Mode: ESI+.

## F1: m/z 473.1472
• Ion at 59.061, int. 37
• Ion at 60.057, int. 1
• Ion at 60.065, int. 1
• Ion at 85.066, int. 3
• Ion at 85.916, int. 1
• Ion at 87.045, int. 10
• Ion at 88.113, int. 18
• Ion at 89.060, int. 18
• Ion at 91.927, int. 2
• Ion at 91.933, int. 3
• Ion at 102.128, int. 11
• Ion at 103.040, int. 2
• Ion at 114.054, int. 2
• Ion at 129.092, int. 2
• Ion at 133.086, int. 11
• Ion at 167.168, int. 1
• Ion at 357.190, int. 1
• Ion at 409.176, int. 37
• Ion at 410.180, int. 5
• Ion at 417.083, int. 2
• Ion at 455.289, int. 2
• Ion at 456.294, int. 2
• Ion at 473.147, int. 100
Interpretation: Small ions: 102.128 C6H16N+, 89.060 C4H9O2+, 88.113 C5H14N+, 87.045 C4H7O2+, 85.066 C5H9O+, 59.061 C2H7N2+. Possible markers: 89.060 (polyethylene glycol unit). tR 1.8 min.

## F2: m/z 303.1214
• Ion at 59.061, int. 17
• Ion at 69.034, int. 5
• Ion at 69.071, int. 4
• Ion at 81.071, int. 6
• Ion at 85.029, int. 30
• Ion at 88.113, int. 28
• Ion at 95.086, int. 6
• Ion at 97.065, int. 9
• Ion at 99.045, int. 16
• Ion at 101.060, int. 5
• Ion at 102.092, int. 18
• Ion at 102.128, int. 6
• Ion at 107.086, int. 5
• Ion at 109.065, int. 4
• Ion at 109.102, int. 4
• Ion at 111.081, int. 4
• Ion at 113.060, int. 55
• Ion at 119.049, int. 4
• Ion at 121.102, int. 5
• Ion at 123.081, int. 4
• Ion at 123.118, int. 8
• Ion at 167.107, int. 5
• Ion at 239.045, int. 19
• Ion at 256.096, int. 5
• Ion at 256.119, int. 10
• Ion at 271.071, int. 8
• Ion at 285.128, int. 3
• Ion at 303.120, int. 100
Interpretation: Small ions: 123.118 C9H15+, 121.102 C9H13+, 109.102 C8H13+, 107.086 C8H11+, 102.128 C6H16N+, 95.086 C7H11+, 88.113 C5H14N+, 85.029 C4H5O2+, 81.071 C6H9+, 69.071 C5H9+, 59.061 C2H7N2+. tR 1.9 min.

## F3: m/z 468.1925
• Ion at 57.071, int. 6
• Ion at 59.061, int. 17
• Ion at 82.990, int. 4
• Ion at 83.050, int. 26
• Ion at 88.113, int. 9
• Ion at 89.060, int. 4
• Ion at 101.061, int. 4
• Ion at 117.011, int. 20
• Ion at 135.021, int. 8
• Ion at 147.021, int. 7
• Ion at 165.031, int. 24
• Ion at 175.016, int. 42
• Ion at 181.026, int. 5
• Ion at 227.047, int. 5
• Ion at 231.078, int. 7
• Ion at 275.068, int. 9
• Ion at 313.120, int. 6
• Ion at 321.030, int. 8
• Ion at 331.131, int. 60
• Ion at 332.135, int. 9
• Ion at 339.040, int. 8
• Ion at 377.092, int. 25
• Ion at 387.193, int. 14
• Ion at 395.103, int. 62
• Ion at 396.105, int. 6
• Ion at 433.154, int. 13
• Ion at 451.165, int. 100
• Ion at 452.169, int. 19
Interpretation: Ranked ion formulas (unconfirmed): C21H31N3O7P+, score 0.15. Small ions: 88.113 C5H14N+, 59.061 C2H7N2+, 57.071 C4H9+. tR 1.8 min.

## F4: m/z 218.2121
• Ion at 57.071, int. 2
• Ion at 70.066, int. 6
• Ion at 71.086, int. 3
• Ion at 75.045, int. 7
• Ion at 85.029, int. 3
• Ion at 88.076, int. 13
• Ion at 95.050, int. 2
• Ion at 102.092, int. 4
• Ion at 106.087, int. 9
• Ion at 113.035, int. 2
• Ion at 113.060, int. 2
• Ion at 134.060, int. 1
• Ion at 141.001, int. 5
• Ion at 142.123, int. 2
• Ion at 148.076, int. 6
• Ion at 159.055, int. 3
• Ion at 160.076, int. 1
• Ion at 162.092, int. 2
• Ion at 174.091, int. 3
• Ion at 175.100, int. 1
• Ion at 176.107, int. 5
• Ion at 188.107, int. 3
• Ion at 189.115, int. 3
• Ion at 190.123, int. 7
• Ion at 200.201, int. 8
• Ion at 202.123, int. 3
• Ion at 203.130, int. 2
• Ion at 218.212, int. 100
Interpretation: Likely formula C12H27NO2 ([M+H]+, ion C12H28NO2+). tR 1.8 min.

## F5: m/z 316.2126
• Ion at 59.061, int. 52
• Ion at 60.056, int. 5
• Ion at 62.061, int. 5 (C2H8NO+)
• Ion at 69.034, int. 12 (C4H5O+)
• Ion at 81.071, int. 11 (C6H9+)
• Ion at 83.050, int. 5 (C5H7O+)
• Ion at 84.081, int. 5 (C5H10N+)
• Ion at 85.029, int. 13 (C4H5O2+)
• Ion at 88.113, int. 11 (C5H14N+)
• Ion at 100.076, int. 5 (C5H10NO+)
• Ion at 102.092, int. 100 (C5H12NO+)
• Ion at 102.128, int. 6 (C6H16N+)
• Ion at 107.086, int. 10 (C8H11+)
• Ion at 111.045, int. 9 (C6H7O2+)
• Ion at 115.040, int. 6 (C5H7O3+)
• Ion at 119.050, int. 5 (C8H7O+ (C8H23NO4 lost))
• Ion at 123.117, int. 22 (C9H15+ (C7H15NO5 lost))
• Ion at 128.107, int. 7 (C7H14NO+ (C9H16O4 lost))
• Ion at 129.055, int. 7 (C6H9O3+ (C10H21NO2 lost))
• Ion at 131.086, int. 10 (C10H11+ (C6H19NO5 lost))
• Ion at 135.081, int. 20 (C9H11O+ (C7H19NO4 lost))
• Ion at 159.081, int. 25 (C11H11O+ (C5H19NO4 lost))
• Ion at 165.076, int. 9 (C6H13O5+ (C10H17N lost))
• Ion at 198.150, int. 4
• Ion at 227.119, int. 7
• Ion at 255.114, int. 5
• Ion at 257.058, int. 7
• Ion at 316.216, int. 49 (precursor)
Interpretation: Tentative composition C16H30NO5+. A better scan would help confirm this. (p = 0.73). tR 1.8 min.

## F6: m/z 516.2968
• Ion at 58.066, int. 5 (C3H8N+)
• Ion at 69.071, int. 5 (C5H9+)
• Ion at 74.061, int. 12 (C3H8NO+)
• Ion at 102.092, int. 5 (C5H12NO+)
• Ion at 116.071, int. 37 (C5H10NO2+)
• Ion at 151.076, int. 17 (C9H11O2+)
• Ion at 165.091, int. 8 (C10H13O2+)
• Ion at 174.068, int. 4
• Ion at 189.091, int. 15 (C12H13O2+)
• Ion at 202.144, int. 100 (C10H20NO3+)
• Ion at 203.148, int. 7
• Ion at 327.159, int. 6 (C20H23O4+ (C9H19NO3 lost))
• Ion at 370.202, int. 8 (C22H28NO4+ (C7H14O3 lost))
• Ion at 412.212, int. 6 (C24H30NO5+ (C5H12O2 lost))
• Ion at 516.297, int. 74 (precursor)
Interpretation: Likely COc1ccc(CC2c3cc(OC)c(OC)cc3CC[N+]2(C)CCC(=O)OCCCCCO)cc1OC (C29H42NO7, [M]+). Class: Isoquinolines and derivatives. (p = 0.76). tR 1.8 min.
Ranked candidates for C29H42NO7 [M]+: COc1ccc(CC2c3cc(OC)c(OC)cc3CC[N+]2(C)CCC(=O)OCCCCCO)cc1OC 76%; none of these 24%

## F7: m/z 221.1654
• Ion at 86.097, int. 100 (C5H12N+ (C8H9NO lost))
• Ion at 87.100, int. 4
• Ion at 98.976, int. 18
• Ion at 116.986, int. 15
• Ion at 134.997, int. 10
• Ion at 158.013, int. 4
Interpretation: Likely prilocaine, CCCNC(C)C(=O)Nc1ccccc1C (C13H20N2O, [M+H]+). Class: Carboxylic acids and derivatives. (p = 0.84). tR 1.9 min.
Ranked candidates for C13H20N2O [M+H]+: prilocaine, CCCNC(C)C(=O)Nc1ccccc1C 84%; 2-(diethylamino)-N-(2-methylphenyl)acetamide, CCN(CC)CC(=O)Nc1ccccc1C 5%; none of these 11%

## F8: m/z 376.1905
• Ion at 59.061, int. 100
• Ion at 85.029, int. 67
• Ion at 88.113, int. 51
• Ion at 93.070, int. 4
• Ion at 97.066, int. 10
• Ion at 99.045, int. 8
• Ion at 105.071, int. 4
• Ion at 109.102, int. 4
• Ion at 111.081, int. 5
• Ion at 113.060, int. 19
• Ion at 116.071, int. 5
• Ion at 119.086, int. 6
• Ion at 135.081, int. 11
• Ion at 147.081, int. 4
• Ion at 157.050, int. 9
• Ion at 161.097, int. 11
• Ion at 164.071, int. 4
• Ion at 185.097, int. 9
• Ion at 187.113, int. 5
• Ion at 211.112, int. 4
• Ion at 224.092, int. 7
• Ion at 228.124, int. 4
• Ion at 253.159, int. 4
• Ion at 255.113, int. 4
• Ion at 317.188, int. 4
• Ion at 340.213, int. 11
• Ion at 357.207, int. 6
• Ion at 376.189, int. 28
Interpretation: Ranked ion formulas (unconfirmed): C16H30N3O5S+, score 0.13. Small ions: 119.086 C9H11+, 88.113 C5H14N+, 85.029 C4H5O2+, 59.061 C2H7N2+. tR 1.9 min.

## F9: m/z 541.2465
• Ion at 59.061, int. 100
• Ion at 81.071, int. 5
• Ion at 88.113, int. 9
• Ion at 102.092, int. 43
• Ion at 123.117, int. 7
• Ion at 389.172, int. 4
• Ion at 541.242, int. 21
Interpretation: Small ions: 123.117 C9H15+, 88.113 C5H14N+, 59.061 C2H7N2+. tR 1.9 min.

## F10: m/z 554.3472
• Ion at 59.061, int. 47
• Ion at 60.082, int. 6 (C3H10N+)
• Ion at 86.097, int. 20 (C5H12N+)
• Ion at 88.113, int. 9 (C5H14N+)
• Ion at 102.092, int. 5 (C5H12NO+)
• Ion at 102.128, int. 17 (C6H16N+)
• Ion at 104.108, int. 50 (C5H14NO+)
• Ion at 125.000, int. 12 (C2H6O4P+)
• Ion at 184.074, int. 100
• Ion at 518.325, int. 16 (C26H49NO7P+ (2 H2O lost))
• Ion at 536.336, int. 24 (C26H51NO8P+ (H2O lost))
• Ion at 537.337, int. 5
• Ion at 554.343, int. 7 (precursor)
Interpretation: Tentatively the lipid PC 18:0;O (C26H52NO9P, [M+H]+). (p = 0.53). tR 1.8 min.

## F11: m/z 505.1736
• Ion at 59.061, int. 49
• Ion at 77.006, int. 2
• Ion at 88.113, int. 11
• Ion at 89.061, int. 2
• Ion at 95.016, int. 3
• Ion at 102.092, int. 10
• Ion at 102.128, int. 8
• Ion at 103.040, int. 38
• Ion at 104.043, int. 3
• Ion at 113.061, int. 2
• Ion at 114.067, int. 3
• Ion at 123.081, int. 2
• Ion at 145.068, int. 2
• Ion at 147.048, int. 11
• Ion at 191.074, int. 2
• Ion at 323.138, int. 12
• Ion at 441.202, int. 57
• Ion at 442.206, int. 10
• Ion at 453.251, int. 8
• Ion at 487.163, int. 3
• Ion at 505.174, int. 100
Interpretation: Small ions: 103.040 C4H7O3+, 102.128 C6H16N+, 88.113 C5H14N+, 59.061 C2H7N2+. tR 1.8 min.

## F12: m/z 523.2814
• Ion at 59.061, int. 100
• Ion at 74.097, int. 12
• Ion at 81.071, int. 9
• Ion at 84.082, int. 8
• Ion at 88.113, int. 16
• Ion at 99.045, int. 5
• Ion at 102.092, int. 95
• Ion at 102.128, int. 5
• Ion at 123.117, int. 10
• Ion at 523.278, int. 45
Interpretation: Ranked ion formulas (unconfirmed): C30H39N2O6+, score 0.08. Small ions: 123.117 C9H15+, 102.128 C6H16N+, 88.113 C5H14N+, 84.082 C5H10N+, 81.071 C6H9+, 74.097 C4H12N+, 59.061 C2H7N2+. tR 1.9 min.

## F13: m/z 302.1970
• Ion at 59.061, int. 20
• Ion at 60.082, int. 4 (C3H10N+)
• Ion at 62.061, int. 6 (C2H8NO+)
• Ion at 67.055, int. 4 (C5H7+)
• Ion at 81.071, int. 9 (C6H9+)
• Ion at 84.081, int. 5 (C5H10N+)
• Ion at 85.029, int. 17 (C4H5O2+)
• Ion at 88.113, int. 30 (C5H14N+)
• Ion at 95.086, int. 4 (C7H11+)
• Ion at 97.065, int. 7 (C6H9O+)
• Ion at 99.045, int. 12 (C5H7O2+)
• Ion at 102.092, int. 100 (C5H12NO+)
• Ion at 102.128, int. 35 (C6H16N+)
• Ion at 107.086, int. 5 (C8H11+ (C7H17NO5 lost))
• Ion at 123.117, int. 24 (C9H15+ (C6H13NO5 lost))
• Ion at 128.108, int. 5 (C7H14NO+ (C8H14O4 lost))
• Ion at 227.118, int. 6
• Ion at 228.122, int. 4
• Ion at 239.046, int. 6
• Ion at 240.090, int. 6
• Ion at 241.096, int. 8
• Ion at 242.101, int. 5
• Ion at 255.113, int. 33
• Ion at 256.092, int. 9
• Ion at 256.120, int. 15
• Ion at 283.106, int. 4
• Ion at 302.197, int. 67 (precursor)
Interpretation: Tentative composition C15H28NO5+. (p = 0.50). tR 1.8 min.
Ranked candidates for C15H27NO5 [M+H]+: CC1(C)CC(OC(=O)CCC(=O)O)CC(C)(C)N1CCO 10%; none of these 90%

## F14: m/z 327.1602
• Ion at 59.050, int. 13 (C3H7O+)
• Ion at 59.061, int. 69
• Ion at 75.045, int. 21 (C3H7O2+)
• Ion at 81.071, int. 7 (C6H9+)
• Ion at 85.029, int. 29 (C4H5O2+)
• Ion at 88.113, int. 65
• Ion at 89.060, int. 12
• Ion at 95.086, int. 8 (C7H11+)
• Ion at 97.065, int. 8 (C6H9O+)
• Ion at 99.045, int. 19 (C5H7O2+)
• Ion at 103.040, int. 100 (C4H7O3+)
• Ion at 109.065, int. 10 (C7H9O+)
• Ion at 119.050, int. 30 (C8H7O+)
• Ion at 123.081, int. 12 (C8H11O+)
• Ion at 146.060, int. 7
• Ion at 151.075, int. 11 (C9H11O2+ (C11H12O2 lost))
• Ion at 164.026, int. 12
• Ion at 189.092, int. 14 (C12H13O2+ (C8H10O2 lost))
• Ion at 191.038, int. 8
• Ion at 194.037, int. 40
• Ion at 216.066, int. 7
• Ion at 235.028, int. 9
• Ion at 248.093, int. 7
• Ion at 249.043, int. 38
• Ion at 291.196, int. 14
• Ion at 295.048, int. 43
• Ion at 296.141, int. 17 (C19H20O3+•)
• Ion at 327.159, int. 18 (precursor)
Interpretation: Tentative composition C20H23O4+. A better scan would help confirm this. (p = 0.69). tR 1.9 min.

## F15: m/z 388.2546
• Ion at 59.061, int. 100
• Ion at 60.057, int. 6
• Ion at 87.045, int. 5 (C4H7O2+)
• Ion at 88.113, int. 54
• Ion at 89.060, int. 88 (C4H9O2+)
• Ion at 89.116, int. 5
• Ion at 91.933, int. 5
• Ion at 102.128, int. 19
• Ion at 133.086, int. 50 (C6H13O3+)
• Ion at 177.113, int. 13 (C8H17O4+)
• Ion at 177.128, int. 6 (C12H17O+)
• Ion at 371.229, int. 45 (C16H35O9+ (NH3 lost))
• Ion at 372.231, int. 9
Interpretation: Ion formula C16H38NO9+; adduct and structure open. (p = 0.90). tR 1.8 min.

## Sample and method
Species: Homo sapiens
Acquired on: Q-Exactive
Preparation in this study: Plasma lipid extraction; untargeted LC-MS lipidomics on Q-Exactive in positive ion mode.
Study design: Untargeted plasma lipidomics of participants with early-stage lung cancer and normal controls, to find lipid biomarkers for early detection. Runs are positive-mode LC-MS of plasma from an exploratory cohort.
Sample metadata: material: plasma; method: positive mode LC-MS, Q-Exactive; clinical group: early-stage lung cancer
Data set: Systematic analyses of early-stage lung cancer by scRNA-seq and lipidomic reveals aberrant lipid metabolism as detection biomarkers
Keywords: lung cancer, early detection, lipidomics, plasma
